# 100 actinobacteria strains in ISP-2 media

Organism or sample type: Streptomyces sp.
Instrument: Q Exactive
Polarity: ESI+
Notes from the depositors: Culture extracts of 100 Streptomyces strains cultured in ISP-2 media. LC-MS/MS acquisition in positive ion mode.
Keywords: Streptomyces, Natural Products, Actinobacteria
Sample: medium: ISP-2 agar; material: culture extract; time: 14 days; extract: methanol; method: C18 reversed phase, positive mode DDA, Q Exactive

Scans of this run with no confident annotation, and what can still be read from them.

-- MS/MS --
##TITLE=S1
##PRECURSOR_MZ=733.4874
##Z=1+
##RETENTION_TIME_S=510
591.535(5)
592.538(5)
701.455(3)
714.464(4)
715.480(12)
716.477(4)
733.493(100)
Best ion formula, uncertain: C42H69O10+.

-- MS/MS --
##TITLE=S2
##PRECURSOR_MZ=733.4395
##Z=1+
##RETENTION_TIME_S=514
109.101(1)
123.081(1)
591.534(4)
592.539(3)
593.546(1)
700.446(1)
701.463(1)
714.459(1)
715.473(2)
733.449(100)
By mass alone: 123.081 C8H11O+, 109.101 C8H13+.

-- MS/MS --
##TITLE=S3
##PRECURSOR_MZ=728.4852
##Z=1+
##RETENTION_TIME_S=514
125.096(53) (C8H13O+)
127.112(17) (C8H15O+)
149.096(21) (C10H13O+)
265.180(30) (C16H25O3+)
293.211(35) (C18H29O3+)
417.300(30)
435.311(100) (C26H43O5+)
461.326(19)
657.436(32)
686.439(22)
A weak lead: PE 32:1;O, C37H72NO9P, [M+Na]+. A better scan would help confirm this. Confidence 0.63.
